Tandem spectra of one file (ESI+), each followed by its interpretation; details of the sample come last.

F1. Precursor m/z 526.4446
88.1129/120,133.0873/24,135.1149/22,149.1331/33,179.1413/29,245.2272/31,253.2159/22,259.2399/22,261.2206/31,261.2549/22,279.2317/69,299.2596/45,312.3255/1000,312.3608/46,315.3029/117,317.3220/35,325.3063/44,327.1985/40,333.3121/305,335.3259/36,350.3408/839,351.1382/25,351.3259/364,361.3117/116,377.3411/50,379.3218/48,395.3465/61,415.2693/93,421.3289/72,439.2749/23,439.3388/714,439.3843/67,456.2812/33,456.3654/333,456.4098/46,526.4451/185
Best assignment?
Low-mass fragments fit 88.1129 C5H14N+. Candidate ion formulas, none certain: C31H60NO5+ (66% of fragment height). RT 243 s.

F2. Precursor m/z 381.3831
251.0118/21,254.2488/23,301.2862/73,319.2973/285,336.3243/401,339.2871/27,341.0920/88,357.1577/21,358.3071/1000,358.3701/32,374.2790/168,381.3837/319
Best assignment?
Losses from the precursor: C2H7N to 336.3243. Ion formula C24H49N2O+; adduct and structure open. This scan alone may not settle the call. RT 234 s.

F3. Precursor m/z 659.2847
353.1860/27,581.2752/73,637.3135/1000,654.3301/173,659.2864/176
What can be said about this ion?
Best ion formula, uncertain: C33H50NaO8P2+. Much of the strong signal is not assigned to this ion. RT 206 s.

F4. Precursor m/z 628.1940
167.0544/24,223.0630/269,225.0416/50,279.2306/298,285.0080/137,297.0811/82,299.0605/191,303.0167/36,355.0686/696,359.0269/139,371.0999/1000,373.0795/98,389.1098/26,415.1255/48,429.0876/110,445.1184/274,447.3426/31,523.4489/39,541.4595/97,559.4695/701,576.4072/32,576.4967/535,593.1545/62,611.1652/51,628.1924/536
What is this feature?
Reads as siloxane background ion. This scan alone may not settle the call. RT 240 s.

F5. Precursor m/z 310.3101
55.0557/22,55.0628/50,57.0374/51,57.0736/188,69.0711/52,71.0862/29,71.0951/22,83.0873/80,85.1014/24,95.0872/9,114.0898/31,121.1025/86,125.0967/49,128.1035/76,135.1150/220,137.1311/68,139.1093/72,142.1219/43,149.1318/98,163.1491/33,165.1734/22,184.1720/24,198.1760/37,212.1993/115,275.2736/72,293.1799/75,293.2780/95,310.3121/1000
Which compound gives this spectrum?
Losses from the precursor: H2O + NH3 to 275.2736. Best ion formula, uncertain: C20H40NO+. This scan alone may not settle the call. RT 215 s.

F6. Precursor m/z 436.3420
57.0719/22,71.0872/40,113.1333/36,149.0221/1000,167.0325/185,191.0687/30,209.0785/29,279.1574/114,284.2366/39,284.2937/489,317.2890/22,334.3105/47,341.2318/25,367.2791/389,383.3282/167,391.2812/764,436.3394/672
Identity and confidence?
Best ion formula, uncertain: C26H46NO4+. This scan alone may not settle the call. RT 206 s.

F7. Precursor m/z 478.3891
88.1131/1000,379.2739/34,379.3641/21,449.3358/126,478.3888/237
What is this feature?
Best ion formula, uncertain: C29H52NO4+. This scan alone may not settle the call. RT 208 s.

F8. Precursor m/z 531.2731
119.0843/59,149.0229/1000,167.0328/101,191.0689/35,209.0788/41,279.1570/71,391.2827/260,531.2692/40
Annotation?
[M+H]+ of C33H38O6; best candidate, uncertain: Glycerol phenylbutyrate, O=C(CCCc1ccccc1)OCC(COC(=O)CCCc1ccccc1)OC(=O)CCCc1ccccc1. RT 217 s.

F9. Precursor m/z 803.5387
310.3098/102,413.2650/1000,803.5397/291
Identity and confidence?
Best ion formula, uncertain: C48H76NaO8+. This scan alone may not settle the call. RT 227 s.

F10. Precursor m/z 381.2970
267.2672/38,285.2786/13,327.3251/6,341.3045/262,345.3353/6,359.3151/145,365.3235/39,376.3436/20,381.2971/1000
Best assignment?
Probably MG 18:0, C21H42O4, as [M+Na]+. Another ion of the same compound would help confirm this. RT 224 s.

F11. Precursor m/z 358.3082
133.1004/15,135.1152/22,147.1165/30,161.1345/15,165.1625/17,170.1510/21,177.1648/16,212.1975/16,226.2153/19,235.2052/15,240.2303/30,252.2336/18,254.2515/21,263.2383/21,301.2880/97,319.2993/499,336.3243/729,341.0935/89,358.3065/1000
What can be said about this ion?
Best ion formula, uncertain: C22H41NNaO+. Another ion of the same compound would help confirm this. RT 233 s.

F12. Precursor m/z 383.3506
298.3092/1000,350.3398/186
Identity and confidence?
Best ion formula, uncertain: C24H47O3+. This scan alone may not settle the call. Much of the strong signal is not assigned to this ion. RT 221 s.

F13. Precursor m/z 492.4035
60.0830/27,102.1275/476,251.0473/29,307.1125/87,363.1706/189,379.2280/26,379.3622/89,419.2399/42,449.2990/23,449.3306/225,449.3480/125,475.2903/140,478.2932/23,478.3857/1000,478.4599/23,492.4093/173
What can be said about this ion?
Assigned ions: 478.3857 C29H52NO4+, 102.1275 C6H16N+. Best ion formula, uncertain: C30H54NO4+. RT 208 s.

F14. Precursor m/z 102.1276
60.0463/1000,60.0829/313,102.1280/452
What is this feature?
Best ion formula, uncertain: C6H16N+. Much of the strong signal is not assigned to this ion. RT 229 s.

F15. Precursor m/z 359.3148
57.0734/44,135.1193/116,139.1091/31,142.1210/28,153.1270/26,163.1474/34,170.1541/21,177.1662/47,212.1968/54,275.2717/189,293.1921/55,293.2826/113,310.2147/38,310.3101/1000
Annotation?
Ion formula C21H43O4+; adduct and structure open. This scan alone may not settle the call. RT 216 s.

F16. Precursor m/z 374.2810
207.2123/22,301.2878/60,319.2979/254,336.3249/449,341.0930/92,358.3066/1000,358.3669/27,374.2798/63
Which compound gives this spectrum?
Best ion formula, uncertain: C22H41KNO+. Another ion of the same compound would help confirm this. Much of the strong signal is not assigned to this ion. RT 234 s.

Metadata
Organism or sample type: Homo sapiens
Run details: material: plasma
Study: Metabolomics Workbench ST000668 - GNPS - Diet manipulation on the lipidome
